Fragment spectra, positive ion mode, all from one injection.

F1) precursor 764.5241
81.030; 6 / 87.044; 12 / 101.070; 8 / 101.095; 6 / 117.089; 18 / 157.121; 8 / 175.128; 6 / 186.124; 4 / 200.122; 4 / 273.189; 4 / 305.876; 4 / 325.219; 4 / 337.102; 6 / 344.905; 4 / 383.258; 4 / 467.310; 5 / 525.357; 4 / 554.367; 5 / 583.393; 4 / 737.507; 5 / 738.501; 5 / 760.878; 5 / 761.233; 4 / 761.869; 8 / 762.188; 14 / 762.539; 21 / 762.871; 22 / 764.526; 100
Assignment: Best ion formula, uncertain: C43H75NO8P+. A better scan would help confirm this. Eluted at 9.1 min.

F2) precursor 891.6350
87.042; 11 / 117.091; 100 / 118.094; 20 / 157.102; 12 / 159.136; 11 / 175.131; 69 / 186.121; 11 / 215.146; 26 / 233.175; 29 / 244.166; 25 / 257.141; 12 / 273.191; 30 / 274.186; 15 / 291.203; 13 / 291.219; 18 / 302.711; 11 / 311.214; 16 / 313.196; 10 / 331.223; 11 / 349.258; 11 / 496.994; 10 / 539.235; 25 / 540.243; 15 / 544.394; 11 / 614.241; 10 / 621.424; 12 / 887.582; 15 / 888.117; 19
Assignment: Fragments with one fitting formula: 117.091 C6H13O2+. Formula: undetermined. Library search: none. Eluted at 9.3 min.

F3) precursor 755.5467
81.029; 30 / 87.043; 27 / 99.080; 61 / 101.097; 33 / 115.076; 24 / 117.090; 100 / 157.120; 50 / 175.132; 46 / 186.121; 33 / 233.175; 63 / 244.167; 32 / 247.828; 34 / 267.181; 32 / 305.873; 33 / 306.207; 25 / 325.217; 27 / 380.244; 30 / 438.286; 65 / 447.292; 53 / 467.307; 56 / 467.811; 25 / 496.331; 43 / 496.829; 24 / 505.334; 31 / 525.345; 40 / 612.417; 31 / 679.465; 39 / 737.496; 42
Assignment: Fragments with one fitting formula: 115.076 C6H11O2+, 101.097 C6H13O+. Formula: undetermined. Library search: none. Eluted at 9.3 min.

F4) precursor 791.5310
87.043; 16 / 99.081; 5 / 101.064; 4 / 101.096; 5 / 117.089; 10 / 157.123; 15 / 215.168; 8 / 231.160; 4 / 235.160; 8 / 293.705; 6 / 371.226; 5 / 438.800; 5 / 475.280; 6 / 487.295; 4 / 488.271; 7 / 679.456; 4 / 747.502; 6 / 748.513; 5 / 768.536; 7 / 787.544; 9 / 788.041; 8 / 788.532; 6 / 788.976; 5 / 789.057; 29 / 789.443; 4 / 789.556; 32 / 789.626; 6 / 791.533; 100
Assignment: Fragments with one fitting formula: 157.123 C9H17O2+, 99.081 C6H11O+, 87.043 C4H7O2+. Formula: undetermined. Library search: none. Eluted at 9.5 min.

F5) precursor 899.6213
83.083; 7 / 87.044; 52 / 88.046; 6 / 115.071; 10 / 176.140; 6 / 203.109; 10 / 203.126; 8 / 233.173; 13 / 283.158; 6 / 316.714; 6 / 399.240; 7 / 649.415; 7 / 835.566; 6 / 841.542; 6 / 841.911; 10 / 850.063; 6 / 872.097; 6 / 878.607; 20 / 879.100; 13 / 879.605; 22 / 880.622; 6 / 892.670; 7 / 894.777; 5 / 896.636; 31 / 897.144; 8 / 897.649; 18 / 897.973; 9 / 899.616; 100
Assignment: Fragments with one fitting formula: 87.044 C4H7O2+. Formula: undetermined. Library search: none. Eluted at 9.5 min.

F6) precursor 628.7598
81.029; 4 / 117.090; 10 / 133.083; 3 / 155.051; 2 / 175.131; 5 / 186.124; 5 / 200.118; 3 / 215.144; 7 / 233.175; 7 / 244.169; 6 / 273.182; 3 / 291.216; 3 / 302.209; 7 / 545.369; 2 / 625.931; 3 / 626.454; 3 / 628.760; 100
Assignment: Likely inorganic or metal-containing ion. A better scan would help confirm this. Eluted at 9.5 min.

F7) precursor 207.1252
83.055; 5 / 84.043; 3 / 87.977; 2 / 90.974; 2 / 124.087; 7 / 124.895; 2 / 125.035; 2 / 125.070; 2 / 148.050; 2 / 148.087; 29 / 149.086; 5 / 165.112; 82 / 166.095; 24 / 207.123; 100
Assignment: C10H15N4O+; most likely C10H14N4O as [M+H]+. No structure assigned. Eluted at 9.6 min.
Peak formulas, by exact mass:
124.087: C6H10N3+ (loss of C4H5NO)
148.087: C8H10N3+ (loss of C2H5NO)
165.112: C8H13N4+ (loss of C2H2O)
207.123: precursor

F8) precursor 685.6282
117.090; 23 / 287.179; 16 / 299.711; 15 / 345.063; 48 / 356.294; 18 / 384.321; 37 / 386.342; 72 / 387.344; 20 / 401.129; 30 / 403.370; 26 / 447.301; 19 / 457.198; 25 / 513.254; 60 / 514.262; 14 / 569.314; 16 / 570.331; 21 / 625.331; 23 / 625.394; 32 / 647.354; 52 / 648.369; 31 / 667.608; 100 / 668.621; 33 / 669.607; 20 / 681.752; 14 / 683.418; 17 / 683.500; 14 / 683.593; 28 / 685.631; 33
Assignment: Best ion formula, uncertain: C44H81N2O3+. A better scan would help confirm this. Eluted at 9.6 min.

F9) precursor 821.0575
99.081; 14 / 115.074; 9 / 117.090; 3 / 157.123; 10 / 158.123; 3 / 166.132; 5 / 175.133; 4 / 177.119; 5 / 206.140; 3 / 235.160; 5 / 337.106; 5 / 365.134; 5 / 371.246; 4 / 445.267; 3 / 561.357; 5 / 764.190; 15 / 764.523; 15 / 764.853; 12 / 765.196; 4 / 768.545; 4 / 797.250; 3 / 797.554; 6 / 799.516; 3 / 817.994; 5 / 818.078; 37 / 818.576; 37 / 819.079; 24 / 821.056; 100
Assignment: Fragments with one fitting formula: 157.123 C9H17O2+, 99.081 C6H11O+. Formula: undetermined. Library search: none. Eluted at 9.6 min.

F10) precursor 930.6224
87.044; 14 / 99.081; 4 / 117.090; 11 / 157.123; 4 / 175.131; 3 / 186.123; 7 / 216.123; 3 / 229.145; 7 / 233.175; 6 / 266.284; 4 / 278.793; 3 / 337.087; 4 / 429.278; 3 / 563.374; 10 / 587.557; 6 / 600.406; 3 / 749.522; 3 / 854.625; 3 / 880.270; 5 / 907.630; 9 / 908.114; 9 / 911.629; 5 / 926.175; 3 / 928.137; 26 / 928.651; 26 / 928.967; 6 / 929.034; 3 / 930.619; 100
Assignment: Fragments with one fitting formula: 157.123 C9H17O2+, 99.081 C6H11O+, 87.044 C4H7O2+. Formula: undetermined. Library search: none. Eluted at 9.6 min.

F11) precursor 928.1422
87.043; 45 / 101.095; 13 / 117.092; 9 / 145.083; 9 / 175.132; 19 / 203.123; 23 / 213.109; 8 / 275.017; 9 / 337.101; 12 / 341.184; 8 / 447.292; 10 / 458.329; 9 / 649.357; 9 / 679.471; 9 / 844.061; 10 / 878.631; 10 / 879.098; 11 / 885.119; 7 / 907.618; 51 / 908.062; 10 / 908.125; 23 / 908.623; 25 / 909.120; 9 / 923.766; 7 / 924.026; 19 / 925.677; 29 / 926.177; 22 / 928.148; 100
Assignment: Fragments with one fitting formula: 87.043 C4H7O2+. Formula: undetermined. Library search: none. Eluted at 9.6 min.

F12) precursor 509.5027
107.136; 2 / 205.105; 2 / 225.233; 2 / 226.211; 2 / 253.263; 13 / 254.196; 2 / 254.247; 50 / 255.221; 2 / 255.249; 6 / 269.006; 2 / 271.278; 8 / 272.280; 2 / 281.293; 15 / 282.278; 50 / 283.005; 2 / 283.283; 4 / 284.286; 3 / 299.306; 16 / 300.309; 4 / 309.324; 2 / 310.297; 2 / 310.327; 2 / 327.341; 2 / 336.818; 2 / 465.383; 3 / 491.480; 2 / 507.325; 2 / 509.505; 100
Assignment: Tentatively N-[2-(tetradecanoylamino)ethyl]hexadecanamide, CCCCCCCCCCCCCCCC(=O)NCCNC(=O)CCCCCCCCCCCCC or a related isomer (C32H64N2O2, [M+H]+). A better scan would help confirm this. Eluted at 9.7 min.
Peak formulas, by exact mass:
253.263: C16H33N2+
254.247: C16H32NO+
282.278: C18H36NO+
299.306: C18H39N2O+
509.505: precursor
Candidates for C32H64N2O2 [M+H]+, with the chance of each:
N-[2-(tetradecanoylamino)ethyl]hexadecanamide, CCCCCCCCCCCCCCCC(=O)NCCNC(=O)CCCCCCCCCCCCC, p=58%
none of these, p=42%

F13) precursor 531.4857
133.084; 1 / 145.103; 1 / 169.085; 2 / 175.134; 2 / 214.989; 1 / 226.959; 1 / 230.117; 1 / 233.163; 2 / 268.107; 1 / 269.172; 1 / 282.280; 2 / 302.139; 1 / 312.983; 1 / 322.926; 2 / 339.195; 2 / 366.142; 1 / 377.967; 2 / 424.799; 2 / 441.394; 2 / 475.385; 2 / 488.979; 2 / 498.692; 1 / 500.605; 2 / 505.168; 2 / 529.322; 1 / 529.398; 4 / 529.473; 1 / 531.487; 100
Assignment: Best ion formula, uncertain: C32H64N2NaO2+. Another ion of the same compound would help confirm this. Eluted at 9.7 min.

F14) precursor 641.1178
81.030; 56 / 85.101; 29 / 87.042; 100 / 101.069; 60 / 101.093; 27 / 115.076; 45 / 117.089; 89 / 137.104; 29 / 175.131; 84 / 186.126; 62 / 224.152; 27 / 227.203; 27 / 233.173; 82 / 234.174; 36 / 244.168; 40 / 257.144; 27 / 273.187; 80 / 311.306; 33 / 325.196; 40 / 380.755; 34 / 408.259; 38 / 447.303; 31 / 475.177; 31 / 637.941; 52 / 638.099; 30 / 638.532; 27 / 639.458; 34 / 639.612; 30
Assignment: Best ion formula, uncertain: C30H25O16+. A better scan would help confirm this. Eluted at 9.8 min.

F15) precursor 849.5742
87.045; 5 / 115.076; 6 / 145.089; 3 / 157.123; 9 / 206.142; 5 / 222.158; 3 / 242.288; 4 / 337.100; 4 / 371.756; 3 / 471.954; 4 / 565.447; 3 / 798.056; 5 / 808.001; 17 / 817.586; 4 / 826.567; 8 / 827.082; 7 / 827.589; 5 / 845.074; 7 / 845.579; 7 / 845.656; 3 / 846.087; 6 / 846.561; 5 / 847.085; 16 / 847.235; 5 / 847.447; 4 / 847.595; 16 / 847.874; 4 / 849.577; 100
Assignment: Fragments with one fitting formula: 115.076 C6H11O2+, 87.045 C4H7O2+. Formula: undetermined. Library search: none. Eluted at 9.8 min.

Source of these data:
MS platform: maXis
Run type: blank
Data set: Danone fermentation study
